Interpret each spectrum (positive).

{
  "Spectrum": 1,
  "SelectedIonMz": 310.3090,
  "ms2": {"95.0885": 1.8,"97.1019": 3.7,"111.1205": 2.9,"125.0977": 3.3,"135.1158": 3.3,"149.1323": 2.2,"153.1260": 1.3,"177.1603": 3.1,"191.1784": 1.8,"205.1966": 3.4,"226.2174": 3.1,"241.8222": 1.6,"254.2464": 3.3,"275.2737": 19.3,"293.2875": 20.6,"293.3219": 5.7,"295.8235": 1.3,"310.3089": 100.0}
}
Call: The ion is C20H40NO+. Observed at 1484 s.

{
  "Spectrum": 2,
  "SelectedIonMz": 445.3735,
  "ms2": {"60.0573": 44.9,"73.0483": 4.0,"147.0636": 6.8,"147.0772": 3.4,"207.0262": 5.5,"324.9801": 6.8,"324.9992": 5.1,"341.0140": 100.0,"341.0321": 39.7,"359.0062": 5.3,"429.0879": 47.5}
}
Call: Likely siloxane background ion. Observed at 1469 s.

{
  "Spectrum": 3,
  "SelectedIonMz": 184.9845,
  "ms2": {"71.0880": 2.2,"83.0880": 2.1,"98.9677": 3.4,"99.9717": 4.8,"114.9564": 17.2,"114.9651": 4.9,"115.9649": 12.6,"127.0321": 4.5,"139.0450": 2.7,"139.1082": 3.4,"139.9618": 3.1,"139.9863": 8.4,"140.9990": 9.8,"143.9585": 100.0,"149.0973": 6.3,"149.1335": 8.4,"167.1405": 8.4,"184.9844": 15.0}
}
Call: Likely inorganic or metal-containing ion. Observed at 1560 s.

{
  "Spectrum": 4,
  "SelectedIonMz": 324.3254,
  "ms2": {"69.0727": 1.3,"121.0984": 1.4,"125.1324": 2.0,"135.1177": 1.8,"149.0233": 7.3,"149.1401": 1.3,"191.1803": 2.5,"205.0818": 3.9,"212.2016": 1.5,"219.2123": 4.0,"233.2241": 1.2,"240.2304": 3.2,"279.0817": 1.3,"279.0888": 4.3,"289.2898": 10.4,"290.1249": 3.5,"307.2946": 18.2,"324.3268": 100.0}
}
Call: Tentative composition C21H42NO+. Observed at 1519 s.

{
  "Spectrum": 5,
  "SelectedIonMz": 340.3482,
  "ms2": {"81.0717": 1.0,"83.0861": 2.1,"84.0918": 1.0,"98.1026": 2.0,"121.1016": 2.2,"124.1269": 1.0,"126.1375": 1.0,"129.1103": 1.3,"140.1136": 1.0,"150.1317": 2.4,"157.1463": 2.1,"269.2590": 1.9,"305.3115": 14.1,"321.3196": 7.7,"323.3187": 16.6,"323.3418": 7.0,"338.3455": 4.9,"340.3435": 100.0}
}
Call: The ion is C22H44NO+. What was isolated is the M+2 isotope of that ion. Observed at 1545 s.

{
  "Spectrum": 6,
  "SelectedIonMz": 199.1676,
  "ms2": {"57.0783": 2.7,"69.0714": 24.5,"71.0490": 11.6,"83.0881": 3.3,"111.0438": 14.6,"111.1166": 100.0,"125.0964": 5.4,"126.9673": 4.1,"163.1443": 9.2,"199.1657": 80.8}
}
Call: Ranked ion formulas (unconfirmed): C12H23O2+ (48% of fragment height). If C12H23O2+: fragments: 125.0964 C8H13O+, 111.1166 C8H15+, 71.0490 C4H7O+. Observed at 1560 s.

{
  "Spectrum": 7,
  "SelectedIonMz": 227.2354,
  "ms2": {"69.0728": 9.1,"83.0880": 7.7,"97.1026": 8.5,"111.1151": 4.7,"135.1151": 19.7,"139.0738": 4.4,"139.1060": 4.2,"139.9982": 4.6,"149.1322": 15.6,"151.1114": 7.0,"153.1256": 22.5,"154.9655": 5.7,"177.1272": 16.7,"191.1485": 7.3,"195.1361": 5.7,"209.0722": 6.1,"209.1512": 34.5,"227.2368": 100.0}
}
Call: Tentative composition C15H31O+. This scan alone may not settle the call. Observed at 1497 s.

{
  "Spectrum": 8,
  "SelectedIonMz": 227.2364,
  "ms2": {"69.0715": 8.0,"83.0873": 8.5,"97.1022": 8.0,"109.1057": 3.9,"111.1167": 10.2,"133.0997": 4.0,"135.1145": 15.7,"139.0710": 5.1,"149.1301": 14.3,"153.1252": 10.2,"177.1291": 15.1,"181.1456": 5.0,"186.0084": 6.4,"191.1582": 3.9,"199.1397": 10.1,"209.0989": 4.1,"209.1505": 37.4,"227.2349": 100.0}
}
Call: Tentative composition C15H31O+. Observed at 1502 s.

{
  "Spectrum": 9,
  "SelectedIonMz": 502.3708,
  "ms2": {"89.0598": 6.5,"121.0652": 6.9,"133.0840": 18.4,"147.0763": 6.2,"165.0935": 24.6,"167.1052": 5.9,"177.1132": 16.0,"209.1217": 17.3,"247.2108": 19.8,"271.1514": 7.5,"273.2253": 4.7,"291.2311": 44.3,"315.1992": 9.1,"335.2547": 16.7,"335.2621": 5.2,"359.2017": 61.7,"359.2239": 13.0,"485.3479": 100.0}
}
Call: Precursor loses NH3 to 485.3479. Low-mass fragments fit 89.0598 C4H9O2+. Observed at 1349 s.

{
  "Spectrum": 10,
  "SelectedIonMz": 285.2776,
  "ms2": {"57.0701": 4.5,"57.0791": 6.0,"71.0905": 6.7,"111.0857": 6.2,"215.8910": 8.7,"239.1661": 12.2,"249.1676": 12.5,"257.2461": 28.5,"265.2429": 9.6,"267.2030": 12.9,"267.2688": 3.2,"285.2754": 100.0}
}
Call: Precursor loses H2O to 267.2688, C2H4 to 257.2461. Low-mass fragments fit 57.0701 C4H9+. Observed at 1526 s.

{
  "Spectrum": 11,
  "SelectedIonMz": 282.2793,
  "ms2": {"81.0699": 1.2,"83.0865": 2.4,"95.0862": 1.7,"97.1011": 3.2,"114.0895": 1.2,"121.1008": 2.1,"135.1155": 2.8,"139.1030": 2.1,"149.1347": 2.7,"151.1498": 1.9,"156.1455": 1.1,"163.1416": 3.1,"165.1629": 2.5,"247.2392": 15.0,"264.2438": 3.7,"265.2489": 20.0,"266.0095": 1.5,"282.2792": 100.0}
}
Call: The ion is C18H36NO+. Observed at 1414 s.

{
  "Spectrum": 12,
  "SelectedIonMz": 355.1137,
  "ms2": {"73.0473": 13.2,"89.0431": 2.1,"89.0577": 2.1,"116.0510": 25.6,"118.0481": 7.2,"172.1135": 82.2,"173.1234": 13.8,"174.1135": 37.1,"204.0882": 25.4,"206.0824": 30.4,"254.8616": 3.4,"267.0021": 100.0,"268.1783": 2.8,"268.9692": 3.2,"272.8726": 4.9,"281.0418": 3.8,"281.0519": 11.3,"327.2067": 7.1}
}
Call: Ranked ion formulas (unconfirmed): C16H23N2O3S2+ (66% of fragment height). Observed at 1485 s.

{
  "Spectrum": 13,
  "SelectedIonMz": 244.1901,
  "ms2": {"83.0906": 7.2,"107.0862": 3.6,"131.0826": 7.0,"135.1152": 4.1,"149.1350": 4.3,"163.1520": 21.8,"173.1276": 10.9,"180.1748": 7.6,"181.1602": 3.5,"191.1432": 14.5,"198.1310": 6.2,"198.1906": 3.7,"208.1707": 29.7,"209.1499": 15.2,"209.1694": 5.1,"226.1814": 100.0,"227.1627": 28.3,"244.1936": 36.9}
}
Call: Likely formula C13H25NO3 ([M+H]+, ion C13H26NO3+). Observed at 1467 s.
Peak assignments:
- 244.1936: C13H26NO3+ precursor
- 227.1627: C13H23O3+ loss of NH3
- 226.1814: C13H24NO2+ loss of H2O
- 208.1707: C13H22NO+ loss of 2 H2O
- 191.1432: C13H19O+ loss of 2 H2O + NH3
- 180.1748: C12H22N+ loss of CH2O2 + H2O

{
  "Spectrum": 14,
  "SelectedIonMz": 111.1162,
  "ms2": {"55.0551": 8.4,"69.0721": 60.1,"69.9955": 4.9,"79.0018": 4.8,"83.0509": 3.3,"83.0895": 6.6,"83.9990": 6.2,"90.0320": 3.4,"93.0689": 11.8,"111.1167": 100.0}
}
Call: Tentative composition C8H15+. Possibly formed in the source. Observed at 1559 s.

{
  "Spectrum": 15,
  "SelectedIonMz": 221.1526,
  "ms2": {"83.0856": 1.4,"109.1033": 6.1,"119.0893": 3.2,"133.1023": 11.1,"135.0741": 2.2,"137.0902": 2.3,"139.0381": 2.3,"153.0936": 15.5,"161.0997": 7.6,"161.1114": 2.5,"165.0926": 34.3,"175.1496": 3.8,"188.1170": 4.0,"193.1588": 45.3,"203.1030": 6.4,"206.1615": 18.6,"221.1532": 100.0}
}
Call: Tentative composition C14H21O2+. This scan alone may not settle the call. Observed at 1555 s.

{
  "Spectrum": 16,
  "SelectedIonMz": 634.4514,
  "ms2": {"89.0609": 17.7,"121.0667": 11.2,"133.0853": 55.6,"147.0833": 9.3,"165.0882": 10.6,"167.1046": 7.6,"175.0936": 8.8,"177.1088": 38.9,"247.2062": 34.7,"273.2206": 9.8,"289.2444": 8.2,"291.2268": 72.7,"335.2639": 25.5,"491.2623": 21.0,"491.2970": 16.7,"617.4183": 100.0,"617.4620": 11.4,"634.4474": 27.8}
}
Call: The ion is C33H64NO10+. This scan alone may not settle the call. Observed at 1344 s.

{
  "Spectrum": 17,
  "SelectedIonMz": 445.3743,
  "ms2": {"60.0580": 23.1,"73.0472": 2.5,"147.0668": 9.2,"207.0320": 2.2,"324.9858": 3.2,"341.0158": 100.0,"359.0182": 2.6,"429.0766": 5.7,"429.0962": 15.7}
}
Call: Likely siloxane background ion. Observed at 1467 s.

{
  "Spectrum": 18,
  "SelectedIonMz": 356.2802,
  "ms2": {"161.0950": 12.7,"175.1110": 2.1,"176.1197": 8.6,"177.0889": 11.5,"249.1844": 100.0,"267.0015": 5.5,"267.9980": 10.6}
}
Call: Tentative composition C20H38NO4+. This scan alone may not settle the call. Some main peaks are unassigned, so the spectrum may be mixed. Observed at 1513 s.

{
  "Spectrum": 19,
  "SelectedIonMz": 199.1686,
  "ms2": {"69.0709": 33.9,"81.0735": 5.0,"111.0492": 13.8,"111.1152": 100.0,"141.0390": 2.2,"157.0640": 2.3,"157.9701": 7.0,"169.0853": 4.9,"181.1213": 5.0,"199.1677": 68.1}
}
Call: The ion is C12H23O2+. Another ion of the same compound would help confirm this. Observed at 1364 s.

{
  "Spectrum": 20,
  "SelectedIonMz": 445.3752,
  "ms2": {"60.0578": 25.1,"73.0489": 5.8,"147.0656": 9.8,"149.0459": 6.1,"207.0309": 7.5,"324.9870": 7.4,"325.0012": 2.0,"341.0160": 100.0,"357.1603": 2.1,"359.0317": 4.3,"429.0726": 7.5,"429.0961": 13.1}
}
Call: Likely siloxane background ion. Observed at 1468 s.

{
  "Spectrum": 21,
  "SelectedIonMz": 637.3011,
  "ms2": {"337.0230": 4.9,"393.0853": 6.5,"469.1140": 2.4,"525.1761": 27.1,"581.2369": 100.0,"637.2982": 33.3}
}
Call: Tentative composition C33H51O8P2+. Another ion of the same compound would help confirm this. Some main peaks are unassigned, so the spectrum may be mixed. Observed at 1512 s.

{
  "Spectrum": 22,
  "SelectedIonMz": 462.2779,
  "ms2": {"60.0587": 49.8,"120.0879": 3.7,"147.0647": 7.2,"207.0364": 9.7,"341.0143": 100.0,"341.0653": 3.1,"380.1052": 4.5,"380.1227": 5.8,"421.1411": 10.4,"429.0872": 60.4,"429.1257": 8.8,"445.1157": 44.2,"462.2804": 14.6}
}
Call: Likely siloxane background ion. Observed at 1401 s.

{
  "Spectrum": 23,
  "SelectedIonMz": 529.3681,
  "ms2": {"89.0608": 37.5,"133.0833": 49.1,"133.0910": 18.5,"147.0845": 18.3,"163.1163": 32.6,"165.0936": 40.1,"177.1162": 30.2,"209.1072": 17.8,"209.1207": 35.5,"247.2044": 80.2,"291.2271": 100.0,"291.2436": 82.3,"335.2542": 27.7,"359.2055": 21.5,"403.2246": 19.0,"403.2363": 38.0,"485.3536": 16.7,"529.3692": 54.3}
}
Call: Tentative composition C29H53O8+. This scan alone may not settle the call. Some main peaks are unassigned, so the spectrum may be mixed. Observed at 1346 s.

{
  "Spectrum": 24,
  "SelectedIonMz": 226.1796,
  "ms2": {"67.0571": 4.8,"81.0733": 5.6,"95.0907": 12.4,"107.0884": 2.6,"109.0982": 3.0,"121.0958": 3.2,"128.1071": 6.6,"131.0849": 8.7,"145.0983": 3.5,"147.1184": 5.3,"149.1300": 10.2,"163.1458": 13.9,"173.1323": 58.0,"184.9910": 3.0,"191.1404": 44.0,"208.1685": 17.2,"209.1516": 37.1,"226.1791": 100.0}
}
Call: The ion is C13H24NO2+. This scan alone may not settle the call. Observed at 1469 s.

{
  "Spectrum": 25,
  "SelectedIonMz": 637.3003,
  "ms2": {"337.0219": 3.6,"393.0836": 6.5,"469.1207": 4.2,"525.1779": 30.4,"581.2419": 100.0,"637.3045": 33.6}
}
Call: Tentative composition C33H51O8P2+. Another ion of the same compound would help confirm this. Observed at 1508 s.
Peak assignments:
- 637.3045: C33H51O8P2+ precursor
- 581.2419: C29H43O8P2+ loss of C4H8
- 525.1779: C25H35O8P2+
- 469.1207: C21H27O8P2+
- 393.0836: C15H23O8P2+

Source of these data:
Instrument: TripleTOF 5600
Run type: pooled QC
Method: TripleTOF 5600+ positive, Phenyl-Hexyl nanoLC
Data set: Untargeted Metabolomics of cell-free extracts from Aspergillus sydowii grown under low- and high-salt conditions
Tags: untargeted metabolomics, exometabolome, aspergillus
